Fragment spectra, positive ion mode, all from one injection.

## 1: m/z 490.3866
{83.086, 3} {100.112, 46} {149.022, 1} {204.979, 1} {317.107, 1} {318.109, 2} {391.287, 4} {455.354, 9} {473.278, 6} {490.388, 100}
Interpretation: Ion C30H52NO4+, likely [M+H]+ of C30H51NO4; structure open. Estimated probability 0.85. RT 3.7 min.

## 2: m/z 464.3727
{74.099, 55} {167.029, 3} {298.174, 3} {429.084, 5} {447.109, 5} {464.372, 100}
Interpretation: Best ion formula, uncertain: C28H50NO4+. This scan alone may not settle the call. RT 3.4 min.

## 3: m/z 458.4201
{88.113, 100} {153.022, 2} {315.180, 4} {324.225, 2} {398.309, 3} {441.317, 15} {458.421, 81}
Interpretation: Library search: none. Formula candidates: C27H56NO4+ 0.60. Fragments with one fitting formula: 88.113 C5H14N+. RT 3.4 min.

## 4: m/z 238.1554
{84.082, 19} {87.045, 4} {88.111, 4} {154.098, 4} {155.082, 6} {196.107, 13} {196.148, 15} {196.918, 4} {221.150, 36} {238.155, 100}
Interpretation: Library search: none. No confident formula. Fragments with one fitting formula: 88.111 C5H14N+, 87.045 C4H7O2+, 84.082 C5H10N+. RT 4.8 min.

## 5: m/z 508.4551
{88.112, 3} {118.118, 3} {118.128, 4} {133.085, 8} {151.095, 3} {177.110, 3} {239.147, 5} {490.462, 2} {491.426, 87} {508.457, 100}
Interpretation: Composition C28H62NO6+; not identified further. This scan alone may not settle the call. RT 4.5 min.

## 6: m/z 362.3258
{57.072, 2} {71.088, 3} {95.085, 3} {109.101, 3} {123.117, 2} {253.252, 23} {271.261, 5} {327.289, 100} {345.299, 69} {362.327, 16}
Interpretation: Likely the lipid MG 17:0 (C20H40O4, [M+NH4]+). Estimated probability 0.83. RT 3.3 min.

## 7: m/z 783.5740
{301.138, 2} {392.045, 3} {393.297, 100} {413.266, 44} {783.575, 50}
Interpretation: Ion C46H80NaO8+, likely [M+Na]+ of C46H80O8; structure open. Estimated probability 0.73. RT 3.5 min.
Possible structures for C46H80O8 [M+Na]+ (probability): CC(CCC(=O)O)C1CCC2C3C(O)CC4CC(OC(=O)CCCCCCCCCCCCCCCCCCCCC(=O)O)CCC4(C)C3CC(O)C12C (in silico) (13%); none of these (87%)

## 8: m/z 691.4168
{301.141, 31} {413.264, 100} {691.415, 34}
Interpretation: Best ion formula, uncertain: C40H60NaO8+. This scan alone may not settle the call. Estimated probability 0.79. RT 3.8 min.

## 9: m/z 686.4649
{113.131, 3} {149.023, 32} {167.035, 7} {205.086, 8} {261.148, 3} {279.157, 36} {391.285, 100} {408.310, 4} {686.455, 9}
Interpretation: Best ion formula, uncertain: C40H64NO8+. This ion alone may not settle the call. Estimated probability 0.63. RT 3.5 min.

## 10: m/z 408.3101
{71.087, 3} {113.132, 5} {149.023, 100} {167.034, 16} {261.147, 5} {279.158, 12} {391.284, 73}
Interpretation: Ion C24H42NO4+, likely [M+NH4]+ of C24H38O4; structure open. Estimated probability 0.87. RT 3.4 min.
Possible structures for C24H38O4 [M+NH4]+ (probability): Bis(2-ethylhexyl) terephthalate, CCCCC(CC)COC(=O)c1ccc(C(=O)OCC(CC)CCCC)cc1 (30%); bis(2-ethylhexyl) benzene-1,3-dicarboxylate, CCCCC(CC)COC(=O)c1cccc(C(=O)OCC(CC)CCCC)c1 (9%); dioctyl benzene-1,4-dicarboxylate, CCCCCCCCOC(=O)c1ccc(C(=O)OCCCCCCCC)cc1 (6%); bis(6-methylheptyl) benzene-1,3-dicarboxylate, CC(C)CCCCCOC(=O)c1cccc(C(=O)OCCCCCC(C)C)c1 (4%); dioctyl benzene-1,3-dicarboxylate, CCCCCCCCOC(=O)c1cccc(C(=O)OCCCCCCCC)c1 (4%); none of these (47%)

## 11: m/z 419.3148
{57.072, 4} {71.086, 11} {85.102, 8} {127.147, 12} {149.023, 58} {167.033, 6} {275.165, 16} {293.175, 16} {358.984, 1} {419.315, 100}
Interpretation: Main product ions: 293.175 C17H25O4+, 275.165 C17H23O3+, 149.023 C8H5O3+, 127.147 C9H19+, 85.102 C6H13+, 71.086 C5H11+. Likely Diisononyl phthalate, CC(C)CCCCCCOC(=O)c1ccccc1C(=O)OCCCCCCC(C)C or a close isomer (C26H42O4, [M+H]+). Likely class: Benzene and substituted derivatives. Estimated probability 0.76. RT 4.5 min.
Possible structures for C26H42O4 [M+H]+ (probability): Diisononyl phthalate, CC(C)CCCCCCOC(=O)c1ccccc1C(=O)OCCCCCCC(C)C (76%); Bis(3,5,5-trimethylhexyl) phthalate, CC(CCOC(=O)c1ccccc1C(=O)OCCC(C)CC(C)(C)C)CC(C)(C)C (8%); none of these (16%)

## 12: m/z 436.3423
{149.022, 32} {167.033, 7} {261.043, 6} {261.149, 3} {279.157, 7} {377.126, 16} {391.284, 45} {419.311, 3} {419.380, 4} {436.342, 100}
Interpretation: Best ion formula, uncertain: C26H46NO4+. This spectrum alone may not be enough to confirm it. Estimated probability 0.60. RT 3.4 min.

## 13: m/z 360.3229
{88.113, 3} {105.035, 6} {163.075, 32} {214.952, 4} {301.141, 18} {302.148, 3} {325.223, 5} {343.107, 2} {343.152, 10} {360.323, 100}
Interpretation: Composition C22H43NNaO+; not identified further. This ion alone may not settle the call. RT 4.3 min.

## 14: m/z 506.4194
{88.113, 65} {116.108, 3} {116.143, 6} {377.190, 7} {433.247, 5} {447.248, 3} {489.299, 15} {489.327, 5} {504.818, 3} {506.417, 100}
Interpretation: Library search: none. No confident formula. Fragments with one fitting formula: 116.143 C7H18N+, 88.113 C5H14N+. RT 4.6 min.

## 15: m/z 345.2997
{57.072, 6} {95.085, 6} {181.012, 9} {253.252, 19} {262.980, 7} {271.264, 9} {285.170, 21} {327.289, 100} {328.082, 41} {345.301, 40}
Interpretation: Assigned ions: 327.289 C20H39O3+, 271.264 C17H35O2+, 253.252 C17H33O+, 95.085 C7H11+. A weak lead: MG 17:0, C20H40O4, [M+H]+. Estimated probability 0.53. RT 3.3 min.

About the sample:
Study design: Huh-7 (HuH-7 Lok) hepatoma cells with stable overexpression or shRNA knockdown of NAFLD-associated genes (GCKR, PPP1R3B, TM6SF2) were lipid-starved and loaded with oleic acid. Untargeted lipidomics compares each modified line with its vector or non-targeting control.
Sample: material: lipid standard mixture; run type: standard; method: positive mode QTOF lipidomics
Project: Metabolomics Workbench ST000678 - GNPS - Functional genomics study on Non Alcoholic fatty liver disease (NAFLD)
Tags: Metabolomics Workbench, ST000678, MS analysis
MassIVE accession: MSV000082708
